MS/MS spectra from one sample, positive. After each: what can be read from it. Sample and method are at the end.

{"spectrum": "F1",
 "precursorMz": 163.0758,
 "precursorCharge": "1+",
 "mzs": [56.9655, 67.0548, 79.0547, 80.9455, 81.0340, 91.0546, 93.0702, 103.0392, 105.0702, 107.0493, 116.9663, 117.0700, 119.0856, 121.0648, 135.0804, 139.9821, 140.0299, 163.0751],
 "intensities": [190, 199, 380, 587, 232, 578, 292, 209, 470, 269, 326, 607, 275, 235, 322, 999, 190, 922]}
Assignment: Composition C10H11O2+; not identified further. Eluted at 2.2 min.
Peaks: 67.0548 = C5H7+ (C5H4O2 lost); 79.0547 = C6H7+ (C4H4O2 lost); 81.0340 = C5H5O+ (C5H6O lost); 91.0546 = C7H7+ (C3H4O2 lost); 93.0702 = C7H9+ (C3H2O2 lost); 105.0702 = C8H9+ (C2H2O2 lost); 107.0493 = C7H7O+ (C3H4O lost); 117.0700 = C9H9+ (CH2O2 lost); 119.0856 = C9H11+ (CO2 lost); 121.0648 = C8H9O+ (C2H2O lost); 135.0804 = C9H11O+ (CO lost); 163.0751 = C10H11O2+ precursor

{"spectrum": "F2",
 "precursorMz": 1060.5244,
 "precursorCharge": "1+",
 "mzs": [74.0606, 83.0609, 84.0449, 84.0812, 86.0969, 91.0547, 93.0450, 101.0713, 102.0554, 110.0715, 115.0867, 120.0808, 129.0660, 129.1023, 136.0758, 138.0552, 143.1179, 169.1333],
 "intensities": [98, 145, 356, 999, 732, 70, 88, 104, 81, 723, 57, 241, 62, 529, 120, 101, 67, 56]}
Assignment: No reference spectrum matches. No formula scored well. Small ions: 129.0660 C5H9N2O2+, 120.0808 C8H10N+, 115.0867 C5H11N2O+, 110.0715 C5H8N3+, 102.0554 C4H8NO2+, 101.0713 C4H9N2O+, 93.0450 C5H5N2+, 91.0547 C7H7+, 86.0969 C5H12N+, 84.0812 C5H10N+, 84.0449 C4H6NO+, 83.0609 C4H7N2+, 74.0606 C3H8NO+. Eluted at 6.0 min.

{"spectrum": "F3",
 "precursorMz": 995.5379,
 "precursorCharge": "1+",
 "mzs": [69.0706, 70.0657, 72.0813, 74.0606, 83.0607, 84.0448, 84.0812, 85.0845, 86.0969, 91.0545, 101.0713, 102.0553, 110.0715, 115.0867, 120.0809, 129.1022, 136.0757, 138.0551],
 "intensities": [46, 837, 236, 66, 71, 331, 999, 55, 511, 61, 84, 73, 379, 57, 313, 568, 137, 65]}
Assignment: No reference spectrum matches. No formula scored well. Small ions: 120.0809 C8H10N+, 115.0867 C5H11N2O+, 110.0715 C5H8N3+, 102.0553 C4H8NO2+, 101.0713 C4H9N2O+, 91.0545 C7H7+, 86.0969 C5H12N+, 84.0812 C5H10N+, 84.0448 C4H6NO+, 83.0607 C4H7N2+, 74.0606 C3H8NO+, 72.0813 C4H10N+, 70.0657 C4H8N+. Eluted at 6.0 min.

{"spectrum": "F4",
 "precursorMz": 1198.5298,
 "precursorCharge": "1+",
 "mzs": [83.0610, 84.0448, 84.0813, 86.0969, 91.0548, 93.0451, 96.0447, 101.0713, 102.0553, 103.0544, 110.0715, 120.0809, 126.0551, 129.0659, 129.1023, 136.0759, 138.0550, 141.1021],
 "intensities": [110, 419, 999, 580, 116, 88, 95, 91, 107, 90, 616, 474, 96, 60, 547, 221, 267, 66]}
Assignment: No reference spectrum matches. No formula scored well. Small ions: 129.0659 C5H9N2O2+, 120.0809 C8H10N+, 110.0715 C5H8N3+, 103.0544 C8H7+, 102.0553 C4H8NO2+, 101.0713 C4H9N2O+, 96.0447 C5H6NO+, 93.0451 C5H5N2+, 91.0548 C7H7+, 86.0969 C5H12N+, 84.0813 C5H10N+, 84.0448 C4H6NO+, 83.0610 C4H7N2+. Eluted at 6.0 min.

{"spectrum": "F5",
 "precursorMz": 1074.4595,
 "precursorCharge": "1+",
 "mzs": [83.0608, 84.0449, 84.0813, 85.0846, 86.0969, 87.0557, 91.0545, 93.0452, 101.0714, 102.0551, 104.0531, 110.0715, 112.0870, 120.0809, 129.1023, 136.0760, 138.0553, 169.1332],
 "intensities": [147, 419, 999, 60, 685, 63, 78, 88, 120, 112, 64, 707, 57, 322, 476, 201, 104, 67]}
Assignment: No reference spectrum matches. No formula scored well. Small ions: 138.0553 C7H8NO2+, 136.0760 C8H10NO+, 120.0809 C8H10N+, 112.0870 C5H10N3+, 110.0715 C5H8N3+, 102.0551 C4H8NO2+, 101.0714 C4H9N2O+, 93.0452 C5H5N2+, 91.0545 C7H7+, 87.0557 C3H7N2O+, 86.0969 C5H12N+, 84.0813 C5H10N+, 84.0449 C4H6NO+, 83.0608 C4H7N2+. Eluted at 6.1 min.

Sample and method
Species: Mus musculus
Mass spectrometer: Q Exactive
Latitude and longitude as deposited: 35.19 N, 97.44 W
Material: heart slices
Extract: methanol-water (1:1)
Method: C8 column, positive mode, Q Exactive
Data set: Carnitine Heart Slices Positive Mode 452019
